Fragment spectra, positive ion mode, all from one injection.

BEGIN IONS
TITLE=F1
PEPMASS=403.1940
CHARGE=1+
287.1102 100 C11H20NaO7+
403.1941 58 precursor
END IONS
Best ion formula, uncertain: C17H32NaO9+. Eluted at 8.7 min.

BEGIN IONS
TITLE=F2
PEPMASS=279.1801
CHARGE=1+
73.0645 100 C4H9O+
87.0438 20 C4H7O2+
137.0595 8 C8H9O2+
145.0859 44 C7H13O3+
175.1119 7 C12H15O+
177.0905 8 C11H13O2+
193.0491 8
204.0433 8
205.0850 7
219.0999 9
219.1372 16
233.1147 8
233.1516 6
261.1458 8
END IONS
Likely formula C13H26O6 ([M+H]+, ion C13H27O6+). Eluted at 8.8 min.

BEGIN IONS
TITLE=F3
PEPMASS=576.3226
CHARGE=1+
59.0489 11 C3H7O+
89.0594 3
117.0544 100 C5H9O3+
161.0809 5 C7H13O4+
166.1226 11 C10H16NO+
167.1259 4
END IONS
[M+NH4]+ of C24H46O14; best candidate, uncertain: COC(=O)COCCOCCOCCOCCOCCOCCOCCOCCOCCOCC(=O)OC. Class: Carboxylic acids and derivatives. Eluted at 8.8 min.
Possible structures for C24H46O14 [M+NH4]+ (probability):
COC(=O)COCCOCCOCCOCCOCCOCCOCCOCCOCCOCC(=O)OC (57%)
O=C(O)CCOCCOCCOCCOCCOCCOCCOCCOCCOCCOCCC(=O)O (8%)
other (35%)

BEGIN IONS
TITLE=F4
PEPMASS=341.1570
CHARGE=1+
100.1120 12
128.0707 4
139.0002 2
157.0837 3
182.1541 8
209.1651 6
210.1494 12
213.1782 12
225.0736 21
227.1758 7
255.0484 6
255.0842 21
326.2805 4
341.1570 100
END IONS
Composition C15H26NaO7+; not identified further. This scan alone may not settle the call. Eluted at 8.9 min.

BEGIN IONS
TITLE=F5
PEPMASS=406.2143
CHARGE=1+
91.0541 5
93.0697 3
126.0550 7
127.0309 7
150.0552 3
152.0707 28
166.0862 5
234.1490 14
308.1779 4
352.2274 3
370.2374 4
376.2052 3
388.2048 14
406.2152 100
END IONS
Precursor loses H2O to 388.2048, HCl to 370.2374. Low-mass fragments fit 166.0862 C9H12NO2+, 152.0707 C8H10NO2+, 126.0550 C6H8NO2+, 93.0697 C7H9+, 91.0541 C7H7+. Commonly read as 91.0541 (benzyl or tropylium), though other structures fit. Ranked ion formulas (unconfirmed): C23H33ClNO3+ (96% of fragment height). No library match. Eluted at 9.0 min.

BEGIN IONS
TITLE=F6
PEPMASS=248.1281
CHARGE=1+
83.0854 18 C6H11+ from *C1CCCCC1
100.1120 12 C6H14N+ from *NC1CCCCC1
114.0913 3
130.0286 3
148.0395 100 C8H6NO2+
149.0234 80 C8H5O3+ from *C(=O)c1ccccc1C(=O)O
230.1178 14 C14H16NO2+ (loss of H2O)
248.1272 3 precursor
END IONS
[M+H]+ of C14H17NO3, probably 2-(cyclohexylcarbamoyl)benzoic acid, O=C(O)c1ccccc1C(=O)NC1CCCCC1. Class: Benzene and substituted derivatives. Eluted at 9.2 min.
Possible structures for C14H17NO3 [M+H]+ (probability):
2-(cyclohexylcarbamoyl)benzoic acid, O=C(O)c1ccccc1C(=O)NC1CCCCC1 (76%)
other (24%)

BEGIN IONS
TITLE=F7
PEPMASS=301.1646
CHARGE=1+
59.0490 67 C3H7O+
69.0697 41 C5H9+
87.0803 19 C5H11O+
99.0076 48 C4H3O3+
117.0182 24 C4H5O4+
157.0499 7 C7H9O4+
185.0811 100 C9H13O4+
227.1187 10
241.0976 10
241.1232 6
255.1134 98
255.1374 8
283.1085 11
301.1628 28 precursor
END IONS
Best ion formula, uncertain: C15H25O6+. This scan alone may not settle the call. Eluted at 9.2 min.

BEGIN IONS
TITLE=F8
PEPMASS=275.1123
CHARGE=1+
57.0334 14 C3H5O+
117.0546 19 C5H9O3+
159.0654 100 C7H11O4+
187.1117 6
201.0910 4
201.1281 4
215.1068 8
215.1434 7
229.0857 3
229.1222 6
229.1571 4
247.1489 7
257.1185 4
257.1506 5
END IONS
Best ion formula, uncertain: C12H19O7+. Eluted at 9.3 min.
Possible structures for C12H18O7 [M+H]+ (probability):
2,3-diacetyloxypropyl 4-oxopentanoate, CC(=O)CCC(=O)OCC(COC(C)=O)OC(C)=O (9%)
CC(=O)CCC(=O)OC(COC(C)=O)COC(C)=O (in silico) (8%)
other (83%)

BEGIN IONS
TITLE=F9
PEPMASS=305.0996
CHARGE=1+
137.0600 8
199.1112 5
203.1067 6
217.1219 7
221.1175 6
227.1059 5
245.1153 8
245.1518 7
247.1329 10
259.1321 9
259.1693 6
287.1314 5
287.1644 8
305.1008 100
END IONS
Best ion formula, uncertain: C14H18NaO6+. This scan alone may not settle the call. Eluted at 9.3 min.

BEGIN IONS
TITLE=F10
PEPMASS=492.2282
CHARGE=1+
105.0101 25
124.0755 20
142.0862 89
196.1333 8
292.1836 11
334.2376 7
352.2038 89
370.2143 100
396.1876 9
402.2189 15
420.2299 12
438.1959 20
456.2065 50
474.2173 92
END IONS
Precursor loses H2O to 474.2173, 2 H2O to 456.2065, 3 H2O to 438.1959. Low-mass fragments fit 142.0862 C7H12NO2+, 124.0755 C7H10NO+. No confident formula. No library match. Eluted at 9.3 min.

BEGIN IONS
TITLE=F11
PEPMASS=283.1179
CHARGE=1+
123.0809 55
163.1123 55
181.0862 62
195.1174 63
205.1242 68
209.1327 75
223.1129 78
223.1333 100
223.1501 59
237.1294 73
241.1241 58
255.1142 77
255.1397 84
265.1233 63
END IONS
Best ion formula, uncertain: C14H19O6+. This scan alone may not settle the call. Eluted at 9.4 min.

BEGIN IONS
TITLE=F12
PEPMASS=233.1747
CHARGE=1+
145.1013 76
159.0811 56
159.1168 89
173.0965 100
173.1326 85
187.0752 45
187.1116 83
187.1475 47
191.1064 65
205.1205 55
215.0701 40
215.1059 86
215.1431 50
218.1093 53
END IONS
No confident formula. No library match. Eluted at 9.4 min.

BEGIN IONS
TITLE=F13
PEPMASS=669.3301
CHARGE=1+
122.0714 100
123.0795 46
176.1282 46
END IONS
Composition C28H54NaO16+; not identified further. Another ion of the same compound would help confirm this. Eluted at 9.8 min.

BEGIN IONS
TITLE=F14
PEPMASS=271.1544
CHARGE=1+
69.0697 35 C5H9+
87.0802 18 C5H11O+
99.0075 38 C4H3O3+
105.0697 7 C8H9+
106.0730 7
117.0181 28 C4H5O4+
149.0233 4
150.0268 3
185.0809 100 C9H13O4+ (loss of C5H10O)
271.1523 11 precursor
END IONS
Best ion formula, uncertain: C14H23O5+. Eluted at 9.9 min.

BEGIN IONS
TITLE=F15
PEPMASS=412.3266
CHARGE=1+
57.0332 6 C3H5O+
59.0490 100 C3H7O+
115.0758 6 C6H11O2+
117.0909 72 C6H13O2+
149.0234 71
175.1333 8 C9H19O3+
248.1292 5
359.1580 5
376.2124 45
377.2170 6
END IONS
Likely formula C20H42O7 ([M+NH4]+, ion C20H46NO7+). Class: Organooxygen compounds. Eluted at 10.1 min.
Possible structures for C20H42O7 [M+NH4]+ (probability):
CCOC(C)COC(C)COC(C)COC(C)COC(C)COC(C)CO (30%)
CCOCC(C)OCC(C)OCC(C)OCC(C)OCC(C)OCC(C)O (30%)
other (40%)

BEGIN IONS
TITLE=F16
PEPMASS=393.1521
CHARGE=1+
69.0715 1
111.1190 2
119.0182 1
139.0752 1 C8H11O2+
149.0255 1
193.0498 3 C10H9O4+
227.1265 1
277.0686 24 C12H14NaO6+
278.0724 2
315.1583 1
356.2232 1
357.2263 1
375.1799 1
393.1523 100 precursor
END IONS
Likely formula C18H26O8 ([M+Na]+, ion C18H26NaO8+). This scan alone may not settle the call. Eluted at 10.2 min.

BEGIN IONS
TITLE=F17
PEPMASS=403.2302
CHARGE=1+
331.2095 100 C15H32NaO6+ (loss of C3H4O2)
332.2129 14
403.2307 68 precursor
END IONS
Likely formula C18H36O8 ([M+Na]+, ion C18H36NaO8+). Eluted at 10.2 min.
Possible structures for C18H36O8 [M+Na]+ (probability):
CC(O)COC(C)COC(C)COC(C)COC(C)COCCC(=O)O (30%)
CCC(C)COCCOCCOCCOCCOCCOCCC(=O)O (12%)
CC(O)COC(C)COC(C)COC(C)COC(C)COC(C)C(=O)O (in silico) (3%)
other (55%)

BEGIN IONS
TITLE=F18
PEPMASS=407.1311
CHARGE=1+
117.0548 3 C5H9O3+
135.0803 2
189.1273 2
241.1223 3 C16H17O2+
283.1332 3
291.0475 25 C12H12NaO7+
311.1303 2
329.1405 3
334.2196 3
335.1099 18 C15H20NaO7+ (loss of C3H4O2)
349.0912 2
349.1259 62 C16H22NaO7+ (loss of C2H2O2)
350.1335 3
407.1299 100 precursor
END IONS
Best ion formula, uncertain: C18H24NaO9+. Eluted at 10.3 min.

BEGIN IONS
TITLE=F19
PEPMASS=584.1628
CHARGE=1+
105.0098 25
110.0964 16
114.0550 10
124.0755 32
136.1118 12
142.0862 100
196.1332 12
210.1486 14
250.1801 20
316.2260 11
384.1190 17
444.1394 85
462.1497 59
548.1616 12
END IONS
Low-mass fragments fit 142.0862 C7H12NO2+, 136.1118 C9H14N+, 124.0755 C7H10NO+, 114.0550 C5H8NO2+, 110.0964 C7H12N+. No confident formula. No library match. Eluted at 10.4 min.

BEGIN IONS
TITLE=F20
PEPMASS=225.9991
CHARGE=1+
179.9938 100 C8H6NS2+ (loss of CH2O2)
198.0044 6 C8H8NOS2+ (loss of CO)
207.9887 75 C9H6NOS2+ (loss of H2O)
225.9994 27 precursor
END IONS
[M+H]+ of C9H7NO2S2, probably 2-(1,3-benzothiazol-2-ylsulfanyl)acetic acid, O=C(O)CSc1nc2ccccc2s1. Class: Benzothiazoles. Eluted at 10.6 min.
Possible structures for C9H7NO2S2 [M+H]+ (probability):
2-(1,3-benzothiazol-2-ylsulfanyl)acetic acid, O=C(O)CSc1nc2ccccc2s1 (79%)
other (21%)

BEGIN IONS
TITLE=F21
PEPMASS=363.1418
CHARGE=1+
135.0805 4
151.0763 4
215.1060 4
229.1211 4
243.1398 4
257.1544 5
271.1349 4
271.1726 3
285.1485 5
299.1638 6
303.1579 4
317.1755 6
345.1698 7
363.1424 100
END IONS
Composition C17H24NaO7+; not identified further. Another ion of the same compound would help confirm this. Eluted at 10.7 min.

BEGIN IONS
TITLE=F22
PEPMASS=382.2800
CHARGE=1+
73.0647 75 C4H9O+
87.0438 8 C4H7O2+
145.0860 100 C7H13O3+
187.0963 4 C9H15O4+
382.2751 8
END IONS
Likely formula C18H36O7 ([M+NH4]+, ion C18H40NO7+). Eluted at 10.8 min.

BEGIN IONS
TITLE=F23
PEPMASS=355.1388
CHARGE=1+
69.0696 2
103.0388 9 C4H7O3+
149.0234 100 C8H5O3+
167.0338 12 C8H7O4+
193.0496 42 C10H9O4+
217.0856 5 C13H13O3+
249.0744 2
253.1071 69 C13H17O5+
269.0657 47 C12H13O7+ (loss of C5H10O)
279.1225 5 C15H19O5+ (loss of C2H4O3)
293.1028 3
END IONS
Likely formula C17H22O8 ([M+H]+, ion C17H23O8+). Class: Benzene and substituted derivatives. Eluted at 11.0 min.

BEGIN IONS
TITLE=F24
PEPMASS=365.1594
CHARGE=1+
69.0697 15 C5H9+
87.0803 5 C5H11O+
193.0132 100 C9H5O5+
203.0704 3
211.0236 7 C9H7O6+
243.0661 4
279.0865 16 C14H15O6+ (loss of C5H10O)
365.1627 13 precursor
END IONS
Best ion formula, uncertain: C19H25O7+. Eluted at 11.0 min.

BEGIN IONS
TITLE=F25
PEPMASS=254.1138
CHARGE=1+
180.0405 20 C7H6N3O3+ (loss of C4H10O)
182.0151 2
208.0718 100 C9H10N3O3+ (loss of C2H6O)
226.0822 3
254.1132 6 precursor
END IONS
Likely formula C11H15N3O4 ([M+H]+, ion C11H16N3O4+). Eluted at 11.1 min.
Possible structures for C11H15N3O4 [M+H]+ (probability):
diethyl 2-[(1H-pyrazol-5-ylamino)methylidene]propanedioate, CCOC(=O)C(=CNc1ccn[nH]1)C(=O)OCC (6%)
diethyl 2,6-diaminopyridine-3,5-dicarboxylate, CCOC(=O)c1cc(C(=O)OCC)c(N)nc1N (5%)
other (89%)

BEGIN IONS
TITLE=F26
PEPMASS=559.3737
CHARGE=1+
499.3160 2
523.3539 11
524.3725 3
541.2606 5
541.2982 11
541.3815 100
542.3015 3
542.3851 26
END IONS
Best ion formula, uncertain: C32H51N2O6+. This scan alone may not settle the call. Eluted at 11.2 min.

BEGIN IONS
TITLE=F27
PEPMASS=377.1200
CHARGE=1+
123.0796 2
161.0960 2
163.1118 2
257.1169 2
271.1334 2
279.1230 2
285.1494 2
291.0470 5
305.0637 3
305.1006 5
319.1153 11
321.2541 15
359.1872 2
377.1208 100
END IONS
Best ion formula, uncertain: C17H22NaO8+. This scan alone may not settle the call. Eluted at 11.2 min.

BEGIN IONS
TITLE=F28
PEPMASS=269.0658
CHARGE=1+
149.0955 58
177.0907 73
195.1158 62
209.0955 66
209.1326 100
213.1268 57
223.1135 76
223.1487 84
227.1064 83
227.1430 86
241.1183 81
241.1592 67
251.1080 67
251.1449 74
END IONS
Best ion formula, uncertain: C12H13O7+. This scan alone may not settle the call. Eluted at 11.2 min.

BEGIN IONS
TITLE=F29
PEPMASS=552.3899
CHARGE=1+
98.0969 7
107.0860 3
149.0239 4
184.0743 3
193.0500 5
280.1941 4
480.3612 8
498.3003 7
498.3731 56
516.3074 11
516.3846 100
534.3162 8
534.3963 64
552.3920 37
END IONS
Composition C31H54NO7+; not identified further. This scan alone may not settle the call. Eluted at 11.2 min.

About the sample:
Source given for the study: environmental samples
Instrument: Q Exactive
Preparation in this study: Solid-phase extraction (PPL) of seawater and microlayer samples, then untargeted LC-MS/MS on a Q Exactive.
Material: total organic matter
Setting: seaspray mesocosm
Extract: solid-phase extraction (PPL)
Project: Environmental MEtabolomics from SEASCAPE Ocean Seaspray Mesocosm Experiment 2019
